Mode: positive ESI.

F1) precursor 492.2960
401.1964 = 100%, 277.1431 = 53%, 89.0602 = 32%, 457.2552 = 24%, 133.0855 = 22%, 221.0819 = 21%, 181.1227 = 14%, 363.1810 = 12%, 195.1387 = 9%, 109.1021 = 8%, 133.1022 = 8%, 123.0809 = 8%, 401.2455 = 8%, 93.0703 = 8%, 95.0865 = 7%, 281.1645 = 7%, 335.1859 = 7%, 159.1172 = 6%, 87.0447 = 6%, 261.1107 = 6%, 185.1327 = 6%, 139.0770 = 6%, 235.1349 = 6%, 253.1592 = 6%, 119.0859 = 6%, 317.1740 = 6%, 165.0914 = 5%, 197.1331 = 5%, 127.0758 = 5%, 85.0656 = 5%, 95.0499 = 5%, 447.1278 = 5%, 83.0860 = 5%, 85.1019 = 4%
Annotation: Ion formula probably C27H42NO7+. RT 649 s.

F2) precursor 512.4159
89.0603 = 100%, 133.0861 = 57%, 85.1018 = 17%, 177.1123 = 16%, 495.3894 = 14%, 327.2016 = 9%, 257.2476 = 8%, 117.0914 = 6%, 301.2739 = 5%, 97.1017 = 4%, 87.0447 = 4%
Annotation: [M+NH4]+ of C26H54O8; probably Dodecylheptaglycol, CCCCCCCCCCCCOCCOCCOCCOCCOCCOCCOCCO or a near isomer. Class: Organooxygen compounds. RT 651 s.
Ranked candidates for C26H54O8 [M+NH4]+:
Dodecylheptaglycol, CCCCCCCCCCCCOCCOCCOCCOCCOCCOCCOCCO, p=0.70
none of these, p=0.30
Peak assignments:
495.3894: C26H55O8+ loss of NH3
327.2016: C14H31O8+
257.2476: C16H33O2+
177.1123: C8H17O4+
133.0861: C6H13O3+
117.0914: C6H13O2+
97.1017: C7H13+
89.0603: C4H9O2+
85.1018: C6H13+

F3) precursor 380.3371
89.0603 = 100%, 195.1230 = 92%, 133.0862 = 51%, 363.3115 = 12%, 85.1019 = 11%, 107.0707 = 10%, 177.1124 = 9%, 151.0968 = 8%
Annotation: Tentatively 3,6,9,12-Tetraoxatetracosan-1-ol, CCCCCCCCCCCCOCCOCCOCCOCCO or a related isomer (C20H42O5, [M+NH4]+). RT 651 s.
Ranked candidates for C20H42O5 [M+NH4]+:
3,6,9,12-Tetraoxatetracosan-1-ol, CCCCCCCCCCCCOCCOCCOCCOCCO, p=0.69
2-[2-[2-(2-dodecan-2-yloxyethoxy)ethoxy]ethoxy]ethanol, CCCCCCCCCCC(C)OCCOCCOCCOCCO, p=0.09
2-[2-[2-(2-dodecan-3-yloxyethoxy)ethoxy]ethoxy]ethanol, CCCCCCCCCC(CC)OCCOCCOCCOCCO, p=0.06
none of these, p=0.16
Peak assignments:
363.3115: C20H43O5+ loss of NH3
195.1230: C8H19O5+
151.0968: C6H15O4+
107.0707: C4H11O3+
85.1019: C6H13+

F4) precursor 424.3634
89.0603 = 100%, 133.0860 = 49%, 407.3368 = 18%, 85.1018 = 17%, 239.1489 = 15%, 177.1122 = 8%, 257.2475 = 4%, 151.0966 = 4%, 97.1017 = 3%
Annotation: Tentatively Laureth-5, CCCCCCCCCCCCOCCOCCOCCOCCOCCO or a related isomer (C22H46O6, [M+NH4]+). Class: Organooxygen compounds. RT 652 s.
Ranked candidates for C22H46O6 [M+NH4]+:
Laureth-5, CCCCCCCCCCCCOCCOCCOCCOCCOCCO, p=0.67
none of these, p=0.33
Peak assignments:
239.1489: C10H23O6+
85.1018: C6H13+

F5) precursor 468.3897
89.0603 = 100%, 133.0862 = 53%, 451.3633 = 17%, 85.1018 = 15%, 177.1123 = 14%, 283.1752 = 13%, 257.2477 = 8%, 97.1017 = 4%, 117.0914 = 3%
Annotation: Ion C24H54NO7+, likely [M+NH4]+ of C24H50O7; structure open. Class: Organooxygen compounds. RT 652 s.
Ranked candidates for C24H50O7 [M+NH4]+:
Hexaethylene glycol monododecyl ether, CCCCCCCCCCCCOCCOCCOCCOCCOCCOCCO, p=0.34
CCCCCCCCCCC(C)OCCOCCOCCOCCOCCOCCO (in silico), p=0.05
none of these, p=0.61
Peak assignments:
451.3633: C24H51O7+ loss of NH3
283.1752: C12H27O7+
257.2477: C16H33O2+
85.1018: C6H13+

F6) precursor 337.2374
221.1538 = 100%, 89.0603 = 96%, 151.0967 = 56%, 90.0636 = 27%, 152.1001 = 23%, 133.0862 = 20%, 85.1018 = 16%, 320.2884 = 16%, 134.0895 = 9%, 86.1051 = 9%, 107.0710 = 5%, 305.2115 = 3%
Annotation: Ion C20H33O4+, likely [M+H]+ of C20H32O4; structure open. RT 652 s.
Peak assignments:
221.1538: C14H21O2+
151.0967: C6H15O4+
107.0710: C4H11O3+
85.1018: C6H13+

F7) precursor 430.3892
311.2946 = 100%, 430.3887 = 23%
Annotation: Composition C25H52NO4+; not identified further. RT 653 s.

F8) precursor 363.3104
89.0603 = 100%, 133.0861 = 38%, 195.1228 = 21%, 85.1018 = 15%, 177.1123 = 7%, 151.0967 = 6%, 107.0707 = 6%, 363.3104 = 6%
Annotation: Tentatively 3,6,9,12-Tetraoxatetracosan-1-ol, CCCCCCCCCCCCOCCOCCOCCOCCO or a related isomer (C20H42O5, [M+H]+). RT 653 s.
Ranked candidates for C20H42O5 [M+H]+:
3,6,9,12-Tetraoxatetracosan-1-ol, CCCCCCCCCCCCOCCOCCOCCOCCO, p=0.30
2-[2-[2-[2-(3-methylundecoxy)ethoxy]ethoxy]ethoxy]ethanol, CCCCCCCCC(C)CCOCCOCCOCCOCCO, p=0.03
none of these, p=0.67
Peak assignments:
363.3104: C20H43O5+ (precursor)
195.1228: C8H19O5+
151.0967: C6H15O4+
107.0707: C4H11O3+
85.1018: C6H13+

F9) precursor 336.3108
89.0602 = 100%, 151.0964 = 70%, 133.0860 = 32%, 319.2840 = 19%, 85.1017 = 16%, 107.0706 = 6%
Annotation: [M+NH4]+ of C18H38O4; probably Triethylene Glycol Monododecyl Ether, CCCCCCCCCCCCOCCOCCOCCO or a near isomer. RT 653 s.
Ranked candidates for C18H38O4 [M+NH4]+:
Triethylene Glycol Monododecyl Ether, CCCCCCCCCCCCOCCOCCOCCO, p=0.72
2-[2-[2-(10-methylundecoxy)ethoxy]ethoxy]ethanol, CC(C)CCCCCCCCCOCCOCCOCCO, p=0.06
2-[2-[2-(3-methylundecoxy)ethoxy]ethoxy]ethanol, CCCCCCCCC(C)CCOCCOCCOCCO, p=0.05
2-[2-[2-(9-methylundecoxy)ethoxy]ethoxy]ethanol, CCC(C)CCCCCCCCOCCOCCOCCO, p=0.04
2-[2-[2-(5-methylundecoxy)ethoxy]ethoxy]ethanol, CCCCCCC(C)CCCCOCCOCCOCCO, p=0.03
none of these, p=0.10
Peak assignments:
151.0964: C6H15O4+
107.0706: C4H11O3+
85.1017: C6H13+

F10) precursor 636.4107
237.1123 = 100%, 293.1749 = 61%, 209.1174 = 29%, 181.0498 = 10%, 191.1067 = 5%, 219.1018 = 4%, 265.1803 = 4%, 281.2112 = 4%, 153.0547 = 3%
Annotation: Ion formula probably C35H58NO9+. RT 654 s.
Peak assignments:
293.1749: C17H25O4+
237.1123: C13H17O4+
219.1018: C13H15O3+
209.1174: C12H17O3+
191.1067: C12H15O2+
181.0498: C9H9O4+

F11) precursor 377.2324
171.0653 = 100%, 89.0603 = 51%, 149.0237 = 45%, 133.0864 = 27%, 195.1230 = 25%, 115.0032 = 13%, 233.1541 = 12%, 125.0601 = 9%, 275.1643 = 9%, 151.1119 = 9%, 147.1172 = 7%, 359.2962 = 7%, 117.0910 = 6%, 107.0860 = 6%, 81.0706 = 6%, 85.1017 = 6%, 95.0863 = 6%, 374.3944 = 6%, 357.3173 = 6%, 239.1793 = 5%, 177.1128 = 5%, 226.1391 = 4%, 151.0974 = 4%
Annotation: Ion C22H33O5+, likely [M+H]+ of C22H32O5; structure open. RT 657 s.
Peak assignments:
275.1643: C17H23O3+
233.1541: C15H21O2+
195.1230: C8H19O5+
171.0653: C8H11O4+
151.1119: C10H15O+
151.0974: C6H15O4+
149.0237: C8H5O3+
147.1172: C11H15+
125.0601: C7H9O2+
117.0910: C6H13O2+
115.0032: C4H3O4+
107.0860: C8H11+
95.0863: C7H11+
85.1017: C6H13+
81.0706: C6H9+

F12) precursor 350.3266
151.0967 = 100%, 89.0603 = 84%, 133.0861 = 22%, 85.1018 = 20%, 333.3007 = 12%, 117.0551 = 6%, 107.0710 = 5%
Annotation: Tentatively 2-[2-(2-tridecoxyethoxy)ethoxy]ethanol, CCCCCCCCCCCCCOCCOCCOCCO or a related isomer (C19H40O4, [M+NH4]+). RT 657 s.
Ranked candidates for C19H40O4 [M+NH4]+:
2-[2-(2-tridecoxyethoxy)ethoxy]ethanol, CCCCCCCCCCCCCOCCOCCOCCO, p=0.57
none of these, p=0.43
Peak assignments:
333.3007: C19H41O4+ loss of NH3
151.0967: C6H15O4+
117.0551: C5H9O3+
107.0710: C4H11O3+
85.1018: C6H13+

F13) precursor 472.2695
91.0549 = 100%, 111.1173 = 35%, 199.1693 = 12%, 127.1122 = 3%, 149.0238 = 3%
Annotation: Tentatively CC(C)C(=O)OCC(C)(C)C(OC(=O)c1ccccc1C(=O)OCc1ccccc1)C(C)C or a related isomer (C27H34O6, [M+NH4]+). RT 659 s.
Ranked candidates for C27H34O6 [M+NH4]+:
CC(C)C(=O)OCC(C)(C)C(OC(=O)c1ccccc1C(=O)OCc1ccccc1)C(C)C, p=0.55
CCC(OC(=O)c1ccccc1C(=O)OCc1ccccc1)C(C)C(C)(C)OC(=O)C(C)C, p=0.03
none of these, p=0.42
Peak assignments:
199.1693: C12H23O2+
111.1173: C8H15+
91.0549: C7H7+

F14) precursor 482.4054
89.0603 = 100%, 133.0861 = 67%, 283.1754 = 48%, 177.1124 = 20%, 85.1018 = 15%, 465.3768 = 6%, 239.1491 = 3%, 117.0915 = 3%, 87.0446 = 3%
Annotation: Ion C25H56NO7+, likely [M+NH4]+ of C25H52O7; structure open. Class: Organooxygen compounds. RT 660 s.
Ranked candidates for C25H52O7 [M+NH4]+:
CCCCCCCCCCCCCOCCOCCOCCOCCOCCOCCO, p=0.27
CCCCCCCCCCCC(C)OCCOCCOCCOCCOCCOCCO (in silico), p=0.08
none of these, p=0.65
Peak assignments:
283.1754: C12H27O7+
85.1018: C6H13+

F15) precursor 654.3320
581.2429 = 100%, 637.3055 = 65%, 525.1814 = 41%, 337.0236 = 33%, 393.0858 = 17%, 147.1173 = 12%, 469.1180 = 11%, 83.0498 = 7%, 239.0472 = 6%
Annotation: Ion formula probably C33H54NO8P2+. RT 660 s.

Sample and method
Source given for the study: environmental samples
Instrument: Q Exactive
Run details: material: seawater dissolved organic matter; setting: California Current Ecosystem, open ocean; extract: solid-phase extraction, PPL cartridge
Project: Student Cruise 2020 California Current Ecosystem
